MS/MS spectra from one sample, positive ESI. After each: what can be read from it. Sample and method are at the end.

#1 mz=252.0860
(103.056 11) | (118.066 12) C8H8N+ loss of C4H6O5 | (120.081 100) C8H10N+ loss of C4H4O5 | (121.080 8) | (128.052 5) | (129.101 6) | (146.060 27) C9H8NO+ loss of C3H6O4 | (147.063 5) | (188.070 14) C11H10NO2+ loss of CH2O2 + H2O | (206.082 8)
Interpretation: [M+H]+ of C12H13NO5; best candidate, uncertain: n-carboxyacetyl-d-phenylalanine, O=C(O)CC(=O)NC(Cc1ccccc1)C(=O)O. RT = 194 s.
Structure candidates for C12H13NO5 [M+H]+, most likely first: n-carboxyacetyl-d-phenylalanine, O=C(O)CC(=O)NC(Cc1ccccc1)C(=O)O: 52% | something else: 48%

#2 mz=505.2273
(176.092 2) | (333.076 3) | (335.093 15) C11H20NaO10+ loss of C10H18O2 | (373.182 3) C16H30NaO8+ loss of C5H8O4 | (503.235 2) | (505.225 100) C21H38NaO12+ (precursor)
Interpretation: Tentative composition C21H38NaO12+. RT = 189 s.
Structure candidates for C21H38O12 [M+Na]+, most likely first: CC(C)(O)C1CCC(C)(OC2OC(COC3OCC(O)C(O)C3O)C(O)C(O)C2O)C(O)C1: 12% | something else: 88%

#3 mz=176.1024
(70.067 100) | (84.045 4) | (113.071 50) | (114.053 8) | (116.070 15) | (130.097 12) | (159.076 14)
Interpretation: The ion is C6H14N3O3+. This scan alone may not settle the call. Some main peaks are unassigned, so the spectrum may be mixed. RT = 19 s

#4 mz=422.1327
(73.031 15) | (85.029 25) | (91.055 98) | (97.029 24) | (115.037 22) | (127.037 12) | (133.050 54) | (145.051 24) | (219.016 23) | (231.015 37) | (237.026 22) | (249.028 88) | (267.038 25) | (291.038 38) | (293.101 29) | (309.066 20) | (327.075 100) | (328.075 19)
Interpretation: Tentative formulas, best first: C20H19F3N3O4+ (score 0.16, explains 93%). Small ions: 91.055 C7H7+, 85.029 C4H5O2+. RT = 180 s

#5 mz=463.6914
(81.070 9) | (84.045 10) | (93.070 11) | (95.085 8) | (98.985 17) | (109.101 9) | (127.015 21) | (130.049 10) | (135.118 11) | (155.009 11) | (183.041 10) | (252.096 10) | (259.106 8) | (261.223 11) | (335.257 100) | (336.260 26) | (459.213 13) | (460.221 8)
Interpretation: Small ions: 135.118 C10H15+, 130.049 C5H8NO3+, 109.101 C8H13+, 95.085 C7H11+, 93.070 C7H9+, 81.070 C6H9+. RT = 426 s

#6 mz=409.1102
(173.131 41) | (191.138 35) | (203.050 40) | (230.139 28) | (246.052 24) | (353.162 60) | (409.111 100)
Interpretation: The ion is C17H22NaO10+. This ion alone may not settle the call. RT = 173 s

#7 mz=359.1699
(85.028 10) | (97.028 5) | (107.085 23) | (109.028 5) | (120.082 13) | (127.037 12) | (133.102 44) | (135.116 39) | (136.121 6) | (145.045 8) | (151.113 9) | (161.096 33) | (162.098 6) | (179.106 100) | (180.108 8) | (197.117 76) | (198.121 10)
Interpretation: Precursor loses C6H10O5 to 197.117, C6H12O6 to 179.106. Small ions: 135.116 C10H15+, 107.085 C8H11+, 85.028 C4H5O2+. RT = 193 s

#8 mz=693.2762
(166.086 5) C9H12NO2+ | (204.063 24) | (259.108 9) C14H15N2O3+ | (301.118 63) C16H17N2O4+ | (302.121 13) | (319.128 100) C16H19N2O5+ | (320.130 20) | (325.117 8) C18H17N2O4+ | (337.138 21) C16H21N2O6+ | (506.192 7)
Interpretation: C35H41N4O11+; most likely C35H40N4O11 as [M+H]+. No structure assigned. Class: Tetrapyrroles and derivatives. RT = 247 s.
Structure candidates for C35H40N4O11 [M+H]+, most likely first: COC(=O)C1C(=O)c2c([nH]c(Cc3[nH]c(C=O)c(C)c3CCO)c2C)C1c1[nH]c(C=C2NC(=O)C(C(O)CO)=C2CO)c(C)c1CCC(=O)O (in silico): 11% | something else: 89%

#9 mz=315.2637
(95.086 4) C7H11+ | (149.058 23) | (155.142 11) C10H19O+ loss of C7H16N2O2 | (212.200 100) C13H26NO+ loss of C4H9NO2 | (213.205 14)
Interpretation: [M+H]+ of C17H34N2O3; best candidate, uncertain: 2-[3-(decanoylamino)propyl-dimethylazaniumyl]acetate, CCCCCCCCCC(=O)NCCC[N+](C)(C)CC(=O)[O-]. RT = 301 s.
Structure candidates for C17H34N2O3 [M+H]+, most likely first: 2-[3-(decanoylamino)propyl-dimethylazaniumyl]acetate, CCCCCCCCCC(=O)NCCC[N+](C)(C)CC(=O)[O-]: 52% | something else: 48%

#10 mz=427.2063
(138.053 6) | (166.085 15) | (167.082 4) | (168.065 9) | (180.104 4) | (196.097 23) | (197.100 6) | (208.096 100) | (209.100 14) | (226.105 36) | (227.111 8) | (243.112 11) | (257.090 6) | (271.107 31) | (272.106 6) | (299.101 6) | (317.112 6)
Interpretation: Not annotated. RT = 226 s

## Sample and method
Source given for the study: food metagenome
Acquired on: maXis
Preparation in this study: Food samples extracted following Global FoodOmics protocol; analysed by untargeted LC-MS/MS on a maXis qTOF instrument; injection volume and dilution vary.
Method: dilution 1x
Material: persian cucumber
Title: GFOP - subsets - Qemistree
